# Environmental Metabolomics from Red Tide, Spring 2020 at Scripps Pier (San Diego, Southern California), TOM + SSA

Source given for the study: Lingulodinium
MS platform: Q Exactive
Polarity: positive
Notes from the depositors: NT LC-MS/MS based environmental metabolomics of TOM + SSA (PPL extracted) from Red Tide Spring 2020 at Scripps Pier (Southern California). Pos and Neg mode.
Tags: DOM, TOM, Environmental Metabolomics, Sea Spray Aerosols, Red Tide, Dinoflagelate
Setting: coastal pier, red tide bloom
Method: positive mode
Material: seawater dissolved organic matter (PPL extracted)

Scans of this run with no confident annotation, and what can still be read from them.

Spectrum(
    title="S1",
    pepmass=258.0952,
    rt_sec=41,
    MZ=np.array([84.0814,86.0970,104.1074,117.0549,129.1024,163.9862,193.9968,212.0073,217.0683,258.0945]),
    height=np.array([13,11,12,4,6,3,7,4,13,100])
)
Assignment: Fragments with one fitting formula: 117.0549 C5H9O3+, 104.1074 C5H14NO+, 86.0970 C5H12N+, 84.0814 C5H10N+. Often a marker: 104.1074 (choline), 84.0814 (lysine or pipecolate immonium); isomers are possible. Candidate ion formulas, none certain: C15H16NOS+ (score 0.16, explains 38%). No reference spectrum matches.

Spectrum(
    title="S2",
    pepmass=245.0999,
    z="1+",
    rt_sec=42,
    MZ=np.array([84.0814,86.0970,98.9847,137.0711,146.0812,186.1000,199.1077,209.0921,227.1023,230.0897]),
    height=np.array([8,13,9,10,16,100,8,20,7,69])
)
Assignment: Fragments with one fitting formula: 137.0711 C7H9N2O+, 86.0970 C5H12N+, 84.0814 C5H10N+. No formula scored well. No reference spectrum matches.

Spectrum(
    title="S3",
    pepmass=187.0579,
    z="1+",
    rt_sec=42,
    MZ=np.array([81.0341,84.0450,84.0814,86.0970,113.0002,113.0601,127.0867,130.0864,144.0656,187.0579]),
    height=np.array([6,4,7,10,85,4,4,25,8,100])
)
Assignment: No formula scored well. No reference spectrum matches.

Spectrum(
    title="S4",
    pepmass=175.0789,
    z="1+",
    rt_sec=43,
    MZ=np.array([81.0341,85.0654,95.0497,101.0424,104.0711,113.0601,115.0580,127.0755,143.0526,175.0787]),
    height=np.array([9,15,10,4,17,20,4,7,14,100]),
    assignment=["C5H5O+ (loss of C3H10OS)","C5H9O+ (loss of C3H6OS)","C6H7O+ (loss of C2H8OS)","C5H9S+ (loss of C3H6O2)","","C6H9O2+ (loss of C2H6S)","C6H11S+ (loss of C2H4O2)","C7H11O2+ (loss of CH4S)","C7H11OS+ (loss of CH4O)","precursor"]
)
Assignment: Ion formula probably C8H15O2S+.

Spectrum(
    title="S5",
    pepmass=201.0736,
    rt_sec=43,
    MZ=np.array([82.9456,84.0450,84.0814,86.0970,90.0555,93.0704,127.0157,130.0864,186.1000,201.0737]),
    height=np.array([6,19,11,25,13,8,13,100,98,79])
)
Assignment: Fragments with one fitting formula: 90.0555 C3H8NO2+, 84.0450 C4H6NO+. Often a marker: 84.0450 (glutamate or glutamine fragment); isomers are possible. No formula scored well. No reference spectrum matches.

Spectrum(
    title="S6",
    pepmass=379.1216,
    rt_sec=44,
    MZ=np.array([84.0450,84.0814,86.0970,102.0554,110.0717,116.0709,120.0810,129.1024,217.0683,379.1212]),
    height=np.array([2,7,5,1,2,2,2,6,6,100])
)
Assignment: Losses from the precursor: C6H10O5 to 217.0683. Fragments with one fitting formula: 129.1024 C6H13N2O+, 116.0709 C5H10NO2+, 110.0717 C5H8N3+, 102.0554 C4H8NO2+, 86.0970 C5H12N+, 84.0814 C5H10N+, 84.0450 C4H6NO+. Often a marker: 110.0717 (histidine immonium), 86.0970 (leucine or isoleucine immonium), 84.0814 (lysine or pipecolate immonium); isomers are possible. No formula scored well. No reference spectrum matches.

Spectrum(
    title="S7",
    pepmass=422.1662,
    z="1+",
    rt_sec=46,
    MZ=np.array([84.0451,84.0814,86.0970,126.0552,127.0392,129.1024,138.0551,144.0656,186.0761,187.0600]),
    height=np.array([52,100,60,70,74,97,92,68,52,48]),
    assignment=["C4H6NO+","C5H10N+","C5H12N+","C6H8NO2+","C6H7O3+","","C7H8NO2+","C6H10NO3+","C8H12NO4+","C8H11O5+"]
)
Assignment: Ion formula probably C17H28NO11+.

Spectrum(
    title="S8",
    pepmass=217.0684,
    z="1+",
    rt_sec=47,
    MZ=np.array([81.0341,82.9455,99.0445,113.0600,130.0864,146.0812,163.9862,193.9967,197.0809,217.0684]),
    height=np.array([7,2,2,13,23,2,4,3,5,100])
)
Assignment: Ion formula probably C7H14NaO6+. A better scan would help confirm this.

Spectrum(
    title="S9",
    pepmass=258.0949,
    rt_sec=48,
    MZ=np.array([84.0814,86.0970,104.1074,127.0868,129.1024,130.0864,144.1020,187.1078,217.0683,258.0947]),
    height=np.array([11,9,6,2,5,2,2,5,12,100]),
    assignment=["C5H10N+ (loss of C4H7NaO6)","C5H12N+ (loss of C4H5NaO6)","C5H14NO+ (loss of C4H3NaO5)","","","C6H12NO2+ (loss of C3H5NaO4)","C7H14NO2+ (loss of C2H3NaO4)","","C7H14NaO6+ (loss of C2H3N)","precursor"]
)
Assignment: Ion formula probably C9H17NNaO6+. This ion alone may not settle the call.

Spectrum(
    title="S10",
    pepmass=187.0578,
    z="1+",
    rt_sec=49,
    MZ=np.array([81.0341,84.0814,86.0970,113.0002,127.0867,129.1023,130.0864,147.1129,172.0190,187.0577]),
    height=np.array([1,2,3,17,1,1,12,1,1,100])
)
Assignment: No formula scored well. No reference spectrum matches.

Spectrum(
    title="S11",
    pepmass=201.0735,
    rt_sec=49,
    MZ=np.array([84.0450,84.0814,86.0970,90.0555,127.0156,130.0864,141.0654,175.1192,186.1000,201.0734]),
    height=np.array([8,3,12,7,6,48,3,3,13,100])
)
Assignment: Fragments with one fitting formula: 90.0555 C3H8NO2+, 84.0450 C4H6NO+. Often a marker: 84.0450 (glutamate or glutamine fragment); isomers are possible. No formula scored well. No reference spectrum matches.

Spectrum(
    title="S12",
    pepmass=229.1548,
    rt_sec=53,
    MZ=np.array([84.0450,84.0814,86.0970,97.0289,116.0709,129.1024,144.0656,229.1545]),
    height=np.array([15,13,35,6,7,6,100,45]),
    assignment=["C4H6NO+ (loss of C7H15NO2)","C5H10N+ (loss of C6H11NO3)","C5H12N+ (loss of C6H9NO3)","C5H5O2+ (loss of C6H16N2O)","C5H10NO2+ (loss of C6H11NO)","C6H13N2O+ (loss of C5H8O2)","C6H10NO3+ (loss of C5H11N)","precursor"]
)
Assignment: Ion C11H21N2O3+, likely [M+H]+ of C11H20N2O3; structure open. Likely class: Carboxylic acids and derivatives.

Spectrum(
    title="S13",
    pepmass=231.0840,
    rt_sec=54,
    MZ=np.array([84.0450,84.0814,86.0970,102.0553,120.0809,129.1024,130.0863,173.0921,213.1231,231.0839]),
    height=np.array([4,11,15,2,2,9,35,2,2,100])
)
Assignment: Fragments with one fitting formula: 173.0921 C7H13N2O3+, 102.0553 C4H8NO2+, 84.0814 C5H10N+, 84.0450 C4H6NO+. Often a marker: 84.0814 (lysine or pipecolate immonium); isomers are possible. No formula scored well. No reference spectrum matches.

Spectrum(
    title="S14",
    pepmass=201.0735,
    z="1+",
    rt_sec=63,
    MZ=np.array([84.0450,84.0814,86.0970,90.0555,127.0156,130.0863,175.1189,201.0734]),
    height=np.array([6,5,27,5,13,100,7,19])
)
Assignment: Fragments with one fitting formula: 84.0450 C4H6NO+. No formula scored well. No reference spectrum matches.

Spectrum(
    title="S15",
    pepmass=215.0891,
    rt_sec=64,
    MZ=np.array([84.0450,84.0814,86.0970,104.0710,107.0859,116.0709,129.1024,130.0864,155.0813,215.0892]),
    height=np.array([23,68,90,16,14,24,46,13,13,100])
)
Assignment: Fragments with one fitting formula: 155.0813 C7H11N2O2+, 104.0710 C4H10NO2+, 84.0814 C5H10N+, 84.0450 C4H6NO+. Often a marker: 84.0814 (lysine or pipecolate immonium), 84.0450 (glutamate or glutamine fragment); isomers are possible. No formula scored well. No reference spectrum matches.

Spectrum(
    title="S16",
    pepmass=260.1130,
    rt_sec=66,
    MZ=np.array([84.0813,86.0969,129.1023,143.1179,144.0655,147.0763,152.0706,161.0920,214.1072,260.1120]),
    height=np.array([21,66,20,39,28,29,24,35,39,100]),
    assignment=["C5H10N+ (loss of C6H8O6)","C5H12N+ (loss of C6H6O6)","","","C6H10NO3+ (loss of C5H8O3)","","C8H10NO2+ (loss of C3H8O4)","","C10H16NO4+ (loss of CH2O2)","precursor"]
)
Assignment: Ion formula probably C11H18NO6+.

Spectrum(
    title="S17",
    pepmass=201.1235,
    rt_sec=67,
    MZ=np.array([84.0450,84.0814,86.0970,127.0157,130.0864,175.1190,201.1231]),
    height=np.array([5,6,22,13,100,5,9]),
    assignment=["C4H6NO+ (loss of C5H11NO2)","C5H10N+ (loss of C4H7NO3)","C5H12N+ (loss of C4H5NO3)","","C6H12NO2+ (loss of C3H5NO)","","precursor"]
)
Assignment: Ion C9H17N2O3+, likely [M+H]+ of C9H16N2O3; structure open. Likely class: Carboxylic acids and derivatives.

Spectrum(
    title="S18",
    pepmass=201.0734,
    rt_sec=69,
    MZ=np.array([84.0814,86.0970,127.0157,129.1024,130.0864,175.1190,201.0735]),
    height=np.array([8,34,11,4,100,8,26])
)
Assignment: No formula scored well. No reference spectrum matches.

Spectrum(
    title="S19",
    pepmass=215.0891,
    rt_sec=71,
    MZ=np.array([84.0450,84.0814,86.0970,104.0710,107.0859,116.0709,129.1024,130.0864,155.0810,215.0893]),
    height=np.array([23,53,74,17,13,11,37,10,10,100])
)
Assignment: Fragments with one fitting formula: 104.0710 C4H10NO2+, 84.0814 C5H10N+, 84.0450 C4H6NO+. Often a marker: 84.0814 (lysine or pipecolate immonium), 84.0450 (glutamate or glutamine fragment); isomers are possible. No formula scored well. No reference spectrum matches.

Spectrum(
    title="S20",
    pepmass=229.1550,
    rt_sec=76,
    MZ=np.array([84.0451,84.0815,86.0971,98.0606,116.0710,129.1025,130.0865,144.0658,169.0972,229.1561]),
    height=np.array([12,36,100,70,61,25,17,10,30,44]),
    assignment=["C4H6NO+ (loss of C7H15NO2)","C5H10N+ (loss of C6H11NO3)","C5H12N+ (loss of C6H9NO3)","C5H8NO+ (loss of C6H13NO2)","C5H10NO2+ (loss of C6H11NO)","C6H13N2O+ (loss of C5H8O2)","C6H12NO2+ (loss of C5H9NO)","C6H10NO3+ (loss of C5H11N)","C8H13N2O2+ (loss of C3H8O)","precursor"]
)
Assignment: Ion C11H21N2O3+, likely [M+H]+ of C11H20N2O3; structure open. Likely class: Carboxylic acids and derivatives.

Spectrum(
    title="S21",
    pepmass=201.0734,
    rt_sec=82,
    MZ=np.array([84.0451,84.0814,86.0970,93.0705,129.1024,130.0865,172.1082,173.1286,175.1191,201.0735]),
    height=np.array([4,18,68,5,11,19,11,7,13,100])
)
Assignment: No formula scored well. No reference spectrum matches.

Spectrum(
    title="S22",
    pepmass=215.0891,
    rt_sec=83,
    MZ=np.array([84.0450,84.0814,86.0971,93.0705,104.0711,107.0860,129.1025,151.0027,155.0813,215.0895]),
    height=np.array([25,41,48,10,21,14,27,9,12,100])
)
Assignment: Fragments with one fitting formula: 155.0813 C7H11N2O2+, 104.0711 C4H10NO2+. No formula scored well. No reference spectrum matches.

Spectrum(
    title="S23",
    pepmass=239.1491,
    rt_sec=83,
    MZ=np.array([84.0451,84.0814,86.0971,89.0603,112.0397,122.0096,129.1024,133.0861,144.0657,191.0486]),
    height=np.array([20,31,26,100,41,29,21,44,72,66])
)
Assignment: Fragments with one fitting formula: 133.0861 C6H13O3+, 129.1024 C6H13N2O+, 112.0397 C5H6NO2+, 89.0603 C4H9O2+, 86.0971 C5H12N+. Often a marker: 133.0861 (polyethylene glycol unit), 89.0603 (polyethylene glycol unit), 86.0971 (leucine or isoleucine immonium); isomers are possible. No formula scored well. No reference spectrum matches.

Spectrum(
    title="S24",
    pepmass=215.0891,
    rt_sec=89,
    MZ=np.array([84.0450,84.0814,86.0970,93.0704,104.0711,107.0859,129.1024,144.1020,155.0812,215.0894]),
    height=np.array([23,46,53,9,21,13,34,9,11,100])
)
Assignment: Fragments with one fitting formula: 155.0812 C7H11N2O2+, 104.0711 C4H10NO2+, 84.0814 C5H10N+, 84.0450 C4H6NO+. Often a marker: 84.0814 (lysine or pipecolate immonium), 84.0450 (glutamate or glutamine fragment); isomers are possible. No formula scored well. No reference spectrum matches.

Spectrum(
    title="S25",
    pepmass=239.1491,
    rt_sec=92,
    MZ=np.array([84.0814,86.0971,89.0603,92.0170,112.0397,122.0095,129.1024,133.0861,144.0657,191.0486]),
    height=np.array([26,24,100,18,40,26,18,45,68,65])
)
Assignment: Fragments with one fitting formula: 133.0861 C6H13O3+, 129.1024 C6H13N2O+, 112.0397 C5H6NO2+, 89.0603 C4H9O2+, 86.0971 C5H12N+. Often a marker: 133.0861 (polyethylene glycol unit), 89.0603 (polyethylene glycol unit), 86.0971 (leucine or isoleucine immonium); isomers are possible. No formula scored well. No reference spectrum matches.

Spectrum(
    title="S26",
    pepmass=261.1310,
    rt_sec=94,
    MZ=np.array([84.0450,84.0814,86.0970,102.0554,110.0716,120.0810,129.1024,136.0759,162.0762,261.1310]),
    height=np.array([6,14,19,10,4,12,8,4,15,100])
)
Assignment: Fragments with one fitting formula: 136.0759 C8H10NO+, 129.1024 C6H13N2O+, 110.0716 C5H8N3+, 102.0554 C4H8NO2+, 86.0970 C5H12N+, 84.0814 C5H10N+, 84.0450 C4H6NO+. Often a marker: 136.0759 (tyrosine immonium), 110.0716 (histidine immonium), 86.0970 (leucine or isoleucine immonium); isomers are possible. No formula scored well. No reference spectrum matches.

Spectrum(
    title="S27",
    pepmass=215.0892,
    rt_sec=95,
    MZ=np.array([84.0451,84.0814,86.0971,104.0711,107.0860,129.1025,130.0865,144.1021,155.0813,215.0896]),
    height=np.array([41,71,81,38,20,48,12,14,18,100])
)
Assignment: Fragments with one fitting formula: 155.0813 C7H11N2O2+, 104.0711 C4H10NO2+. No formula scored well. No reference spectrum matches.

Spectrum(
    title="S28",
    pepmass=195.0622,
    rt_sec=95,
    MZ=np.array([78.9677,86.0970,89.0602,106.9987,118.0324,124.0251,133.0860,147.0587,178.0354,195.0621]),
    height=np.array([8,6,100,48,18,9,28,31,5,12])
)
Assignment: Ion C6H15N2OS2+, likely [M+H]+ of C6H14N2OS2; structure open. Much of the strong signal is not assigned to this ion.

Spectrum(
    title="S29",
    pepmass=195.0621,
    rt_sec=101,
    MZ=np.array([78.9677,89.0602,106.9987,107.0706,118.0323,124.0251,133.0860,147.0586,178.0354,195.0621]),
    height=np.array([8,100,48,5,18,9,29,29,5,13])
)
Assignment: Ion C6H15N2OS2+, likely [M+H]+ of C6H14N2OS2; structure open. Much of the strong signal is not assigned to this ion.

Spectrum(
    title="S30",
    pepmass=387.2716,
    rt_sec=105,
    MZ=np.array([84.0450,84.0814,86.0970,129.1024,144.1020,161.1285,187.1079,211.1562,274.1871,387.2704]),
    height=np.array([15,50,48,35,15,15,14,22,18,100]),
    assignment=["C4H6NO+","C5H10N+","C5H12N+","C6H13N2O+","C7H14NO2+","C7H17N2O2+","C8H15N2O3+","C10H19N4O+ (loss of C7H16N2O3)","C11H24N5O3+ (loss of C6H11NO)","precursor"]
)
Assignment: [M+H]+ of C17H34N6O4; a weak lead is isoleucylvalylarginine, CCC(C)C(N)C(=O)NC(C(=O)NC(CCCN=C(N)N)C(=O)O)C(C)C or something close to it. Likely class: Polypeptides.
